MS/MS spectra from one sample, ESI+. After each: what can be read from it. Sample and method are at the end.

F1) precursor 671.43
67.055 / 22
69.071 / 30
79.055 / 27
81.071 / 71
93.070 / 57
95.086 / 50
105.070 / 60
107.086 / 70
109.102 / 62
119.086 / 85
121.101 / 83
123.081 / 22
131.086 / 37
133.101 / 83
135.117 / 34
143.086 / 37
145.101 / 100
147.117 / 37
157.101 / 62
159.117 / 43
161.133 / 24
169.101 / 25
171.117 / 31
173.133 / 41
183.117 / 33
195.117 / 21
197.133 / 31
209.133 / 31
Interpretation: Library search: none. No formula scored well. Low-mass fragments fit 173.133 C13H17+, 171.117 C13H15+, 169.101 C13H13+, 161.133 C12H17+, 159.117 C12H15+, 157.101 C12H13+, 147.117 C11H15+, 145.101 C11H13+, 143.086 C11H11+, 131.086 C10H11+, 123.081 C8H11O+, 119.086 C9H11+, 109.102 C8H13+, 107.086 C8H11+, 105.070 C8H9+, 95.086 C7H11+, 93.070 C7H9+, 81.071 C6H9+, 79.055 C6H7+, 69.071 C5H9+. Retention 522 s.

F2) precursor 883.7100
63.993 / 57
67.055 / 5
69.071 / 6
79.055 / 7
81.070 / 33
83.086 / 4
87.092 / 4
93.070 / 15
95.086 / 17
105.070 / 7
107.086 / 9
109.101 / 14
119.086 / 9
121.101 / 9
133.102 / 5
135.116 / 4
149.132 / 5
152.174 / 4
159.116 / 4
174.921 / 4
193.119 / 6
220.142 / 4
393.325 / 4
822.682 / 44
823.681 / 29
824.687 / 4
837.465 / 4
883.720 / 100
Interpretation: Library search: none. No formula scored well. Low-mass fragments fit 149.132 C11H17+, 119.086 C9H11+, 109.101 C8H13+, 107.086 C8H11+, 105.070 C8H9+, 95.086 C7H11+, 93.070 C7H9+, 87.092 C4H11N2+, 83.086 C6H11+, 81.070 C6H9+, 79.055 C6H7+, 69.071 C5H9+, 67.055 C5H7+. Retention 636 s.

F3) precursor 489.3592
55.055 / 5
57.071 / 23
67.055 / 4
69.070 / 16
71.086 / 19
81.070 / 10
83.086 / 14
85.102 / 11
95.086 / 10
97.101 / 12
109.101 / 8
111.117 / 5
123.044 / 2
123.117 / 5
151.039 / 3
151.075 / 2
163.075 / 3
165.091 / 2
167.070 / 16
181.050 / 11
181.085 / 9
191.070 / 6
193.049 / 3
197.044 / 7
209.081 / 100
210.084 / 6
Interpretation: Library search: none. No formula scored well. Low-mass fragments fit 109.101 C8H13+, 97.101 C7H13+, 95.086 C7H11+, 85.102 C6H13+, 83.086 C6H11+, 81.070 C6H9+, 71.086 C5H11+, 69.070 C5H9+, 57.071 C4H9+. Retention 518 s.

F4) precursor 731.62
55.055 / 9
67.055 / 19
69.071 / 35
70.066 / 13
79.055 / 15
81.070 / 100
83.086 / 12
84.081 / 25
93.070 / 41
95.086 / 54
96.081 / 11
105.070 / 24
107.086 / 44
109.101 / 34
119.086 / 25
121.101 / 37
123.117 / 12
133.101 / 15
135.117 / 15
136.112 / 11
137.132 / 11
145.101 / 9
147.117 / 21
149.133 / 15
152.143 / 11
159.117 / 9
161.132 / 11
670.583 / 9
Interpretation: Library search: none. No formula scored well. Low-mass fragments fit 161.132 C12H17+, 159.117 C12H15+, 152.143 C10H18N+, 149.133 C11H17+, 147.117 C11H15+, 145.101 C11H13+, 137.132 C10H17+, 136.112 C9H14N+, 123.117 C9H15+, 119.086 C9H11+, 109.101 C8H13+, 107.086 C8H11+, 105.070 C8H9+, 96.081 C6H10N+, 95.086 C7H11+, 93.070 C7H9+, 84.081 C5H10N+, 83.086 C6H11+, 81.070 C6H9+, 79.055 C6H7+, 70.066 C4H8N+, 69.071 C5H9+, 67.055 C5H7+, 55.055 C4H7+. Retention 622 s.

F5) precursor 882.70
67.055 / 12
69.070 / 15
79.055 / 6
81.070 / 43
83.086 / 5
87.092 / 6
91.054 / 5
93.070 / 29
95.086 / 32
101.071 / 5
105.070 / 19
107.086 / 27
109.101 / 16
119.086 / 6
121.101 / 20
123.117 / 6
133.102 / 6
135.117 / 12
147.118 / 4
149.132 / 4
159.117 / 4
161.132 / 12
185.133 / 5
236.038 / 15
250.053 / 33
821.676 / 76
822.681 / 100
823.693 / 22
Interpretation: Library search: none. No formula scored well. Low-mass fragments fit 161.132 C12H17+, 123.117 C9H15+, 119.086 C9H11+, 109.101 C8H13+, 107.086 C8H11+, 105.070 C8H9+, 101.071 C4H9N2O+, 95.086 C7H11+, 93.070 C7H9+, 87.092 C4H11N2+, 83.086 C6H11+, 81.070 C6H9+, 79.055 C6H7+, 69.070 C5H9+, 67.055 C5H7+. Retention 643 s.

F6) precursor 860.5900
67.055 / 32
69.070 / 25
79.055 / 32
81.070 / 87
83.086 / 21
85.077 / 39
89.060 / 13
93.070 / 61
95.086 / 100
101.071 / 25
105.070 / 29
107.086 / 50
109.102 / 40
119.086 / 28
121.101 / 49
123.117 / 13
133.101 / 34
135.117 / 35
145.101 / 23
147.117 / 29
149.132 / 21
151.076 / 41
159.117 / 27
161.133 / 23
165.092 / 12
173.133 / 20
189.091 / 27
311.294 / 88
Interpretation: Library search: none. No formula scored well. Low-mass fragments fit 173.133 C13H17+, 165.092 C10H13O2+, 161.133 C12H17+, 159.117 C12H15+, 149.132 C11H17+, 147.117 C11H15+, 145.101 C11H13+, 123.117 C9H15+, 119.086 C9H11+, 109.102 C8H13+, 107.086 C8H11+, 105.070 C8H9+, 101.071 C4H9N2O+, 95.086 C7H11+, 93.070 C7H9+, 89.060 C4H9O2+, 85.077 C4H9N2+, 83.086 C6H11+, 81.070 C6H9+, 79.055 C6H7+, 69.070 C5H9+, 67.055 C5H7+. Retention 533 s.

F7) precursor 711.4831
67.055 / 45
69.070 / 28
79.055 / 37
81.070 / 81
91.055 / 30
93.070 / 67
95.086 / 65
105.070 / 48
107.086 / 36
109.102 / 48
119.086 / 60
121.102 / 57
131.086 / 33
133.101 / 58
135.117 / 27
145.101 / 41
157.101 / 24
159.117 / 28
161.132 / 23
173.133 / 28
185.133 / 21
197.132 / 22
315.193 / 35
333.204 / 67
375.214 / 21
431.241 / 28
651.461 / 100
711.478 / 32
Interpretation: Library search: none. No formula scored well. Low-mass fragments fit 173.133 C13H17+, 161.132 C12H17+, 159.117 C12H15+, 157.101 C12H13+, 145.101 C11H13+, 131.086 C10H11+, 119.086 C9H11+, 109.102 C8H13+, 107.086 C8H11+, 105.070 C8H9+, 95.086 C7H11+, 93.070 C7H9+, 91.055 C7H7+, 81.070 C6H9+, 79.055 C6H7+, 69.070 C5H9+, 67.055 C5H7+. Retention 516 s.

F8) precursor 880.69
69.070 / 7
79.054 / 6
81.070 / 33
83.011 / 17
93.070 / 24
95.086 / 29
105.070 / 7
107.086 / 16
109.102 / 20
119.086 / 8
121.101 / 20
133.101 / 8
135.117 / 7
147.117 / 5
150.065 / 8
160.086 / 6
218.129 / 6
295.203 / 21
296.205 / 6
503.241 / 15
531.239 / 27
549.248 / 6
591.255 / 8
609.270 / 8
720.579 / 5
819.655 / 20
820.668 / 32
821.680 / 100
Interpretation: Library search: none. No formula scored well. Low-mass fragments fit 147.117 C11H15+, 119.086 C9H11+, 109.102 C8H13+, 107.086 C8H11+, 105.070 C8H9+, 95.086 C7H11+, 93.070 C7H9+, 81.070 C6H9+, 79.054 C6H7+, 69.070 C5H9+. Retention 628 s.

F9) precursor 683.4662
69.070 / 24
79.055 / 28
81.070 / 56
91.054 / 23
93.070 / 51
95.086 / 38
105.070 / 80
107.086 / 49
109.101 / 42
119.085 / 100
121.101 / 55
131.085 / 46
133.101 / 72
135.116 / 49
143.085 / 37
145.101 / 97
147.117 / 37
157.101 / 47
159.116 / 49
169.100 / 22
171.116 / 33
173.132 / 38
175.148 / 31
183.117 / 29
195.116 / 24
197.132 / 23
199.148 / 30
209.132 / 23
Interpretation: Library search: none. No formula scored well. Low-mass fragments fit 147.117 C11H15+, 145.101 C11H13+, 131.085 C10H11+, 119.085 C9H11+, 109.101 C8H13+, 107.086 C8H11+, 105.070 C8H9+, 95.086 C7H11+, 93.070 C7H9+, 91.054 C7H7+, 81.070 C6H9+, 79.055 C6H7+, 69.070 C5H9+. Retention 580 s.

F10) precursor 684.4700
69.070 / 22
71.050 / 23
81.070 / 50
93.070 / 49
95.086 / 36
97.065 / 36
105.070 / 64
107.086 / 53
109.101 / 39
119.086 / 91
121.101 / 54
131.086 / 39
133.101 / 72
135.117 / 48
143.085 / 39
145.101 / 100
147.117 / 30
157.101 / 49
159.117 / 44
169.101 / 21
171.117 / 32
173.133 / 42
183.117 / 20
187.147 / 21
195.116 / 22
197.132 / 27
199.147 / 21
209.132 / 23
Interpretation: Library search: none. No formula scored well. Low-mass fragments fit 173.133 C13H17+, 171.117 C13H15+, 169.101 C13H13+, 159.117 C12H15+, 157.101 C12H13+, 147.117 C11H15+, 145.101 C11H13+, 143.085 C11H11+, 131.086 C10H11+, 119.086 C9H11+, 109.101 C8H13+, 107.086 C8H11+, 105.070 C8H9+, 97.065 C6H9O+, 95.086 C7H11+, 93.070 C7H9+, 81.070 C6H9+, 71.050 C4H7O+, 69.070 C5H9+. Retention 578 s.

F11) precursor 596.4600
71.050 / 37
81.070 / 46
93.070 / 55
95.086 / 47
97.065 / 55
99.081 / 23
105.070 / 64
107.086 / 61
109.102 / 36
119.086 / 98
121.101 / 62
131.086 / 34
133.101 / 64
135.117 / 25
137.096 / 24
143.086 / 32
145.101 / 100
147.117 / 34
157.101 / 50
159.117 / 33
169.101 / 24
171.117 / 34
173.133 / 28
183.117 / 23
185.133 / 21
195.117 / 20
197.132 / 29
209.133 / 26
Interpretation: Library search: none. No formula scored well. Low-mass fragments fit 173.133 C13H17+, 171.117 C13H15+, 169.101 C13H13+, 159.117 C12H15+, 157.101 C12H13+, 147.117 C11H15+, 145.101 C11H13+, 143.086 C11H11+, 137.096 C9H13O+, 131.086 C10H11+, 119.086 C9H11+, 109.102 C8H13+, 107.086 C8H11+, 105.070 C8H9+, 99.081 C6H11O+, 97.065 C6H9O+, 95.086 C7H11+, 93.070 C7H9+, 81.070 C6H9+, 71.050 C4H7O+. Retention 536 s.

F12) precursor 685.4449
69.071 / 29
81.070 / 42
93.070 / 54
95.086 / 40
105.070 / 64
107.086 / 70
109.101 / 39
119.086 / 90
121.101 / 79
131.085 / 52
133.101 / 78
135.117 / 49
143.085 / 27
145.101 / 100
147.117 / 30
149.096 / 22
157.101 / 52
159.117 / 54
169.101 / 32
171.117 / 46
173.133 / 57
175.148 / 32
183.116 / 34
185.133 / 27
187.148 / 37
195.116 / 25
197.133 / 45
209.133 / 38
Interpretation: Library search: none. No formula scored well. Low-mass fragments fit 173.133 C13H17+, 171.117 C13H15+, 169.101 C13H13+, 159.117 C12H15+, 157.101 C12H13+, 147.117 C11H15+, 145.101 C11H13+, 143.085 C11H11+, 131.085 C10H11+, 119.086 C9H11+, 109.101 C8H13+, 107.086 C8H11+, 105.070 C8H9+, 95.086 C7H11+, 93.070 C7H9+, 81.070 C6H9+, 69.071 C5H9+. Retention 549 s.

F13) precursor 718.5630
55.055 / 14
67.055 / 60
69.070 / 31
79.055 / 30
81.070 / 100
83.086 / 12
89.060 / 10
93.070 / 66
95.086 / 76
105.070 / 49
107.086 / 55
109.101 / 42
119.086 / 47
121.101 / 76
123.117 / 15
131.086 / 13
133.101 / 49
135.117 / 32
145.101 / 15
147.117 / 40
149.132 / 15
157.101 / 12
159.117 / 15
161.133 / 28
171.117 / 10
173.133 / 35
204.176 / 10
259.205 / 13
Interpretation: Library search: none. No formula scored well. Low-mass fragments fit 173.133 C13H17+, 171.117 C13H15+, 161.133 C12H17+, 159.117 C12H15+, 149.132 C11H17+, 147.117 C11H15+, 145.101 C11H13+, 131.086 C10H11+, 123.117 C9H15+, 119.086 C9H11+, 109.101 C8H13+, 107.086 C8H11+, 105.070 C8H9+, 95.086 C7H11+, 93.070 C7H9+, 89.060 C4H9O2+, 83.086 C6H11+, 81.070 C6H9+, 79.055 C6H7+, 69.070 C5H9+, 67.055 C5H7+, 55.055 C4H7+. Retention 530 s.

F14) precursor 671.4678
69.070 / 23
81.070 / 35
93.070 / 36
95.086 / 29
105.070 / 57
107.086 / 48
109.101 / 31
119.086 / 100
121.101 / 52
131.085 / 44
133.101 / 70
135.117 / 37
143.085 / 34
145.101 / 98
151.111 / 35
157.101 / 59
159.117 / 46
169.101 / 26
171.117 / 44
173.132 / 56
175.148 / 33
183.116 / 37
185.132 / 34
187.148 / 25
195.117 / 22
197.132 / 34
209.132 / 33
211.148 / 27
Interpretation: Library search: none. No formula scored well. Low-mass fragments fit 173.132 C13H17+, 171.117 C13H15+, 169.101 C13H13+, 159.117 C12H15+, 157.101 C12H13+, 145.101 C11H13+, 143.085 C11H11+, 131.085 C10H11+, 119.086 C9H11+, 109.101 C8H13+, 107.086 C8H11+, 105.070 C8H9+, 95.086 C7H11+, 93.070 C7H9+, 81.070 C6H9+, 69.070 C5H9+. Retention 576 s.

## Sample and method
Source: Euphorbiaceae
MS platform: Q-Exactive Plus
Study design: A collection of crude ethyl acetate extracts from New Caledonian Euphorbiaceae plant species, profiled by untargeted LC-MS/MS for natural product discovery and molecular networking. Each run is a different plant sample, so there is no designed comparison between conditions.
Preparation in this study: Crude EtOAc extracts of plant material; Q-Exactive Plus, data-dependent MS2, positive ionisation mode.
Material: plant crude extract
Extract: ethyl acetate
Setting: New Caledonia
Method: Q-Exactive Plus, ddMS2, positive mode
Project: New Caledonian Euphorbiaceae part1
Keywords: euphorbiaceae, new-caledonia
Repository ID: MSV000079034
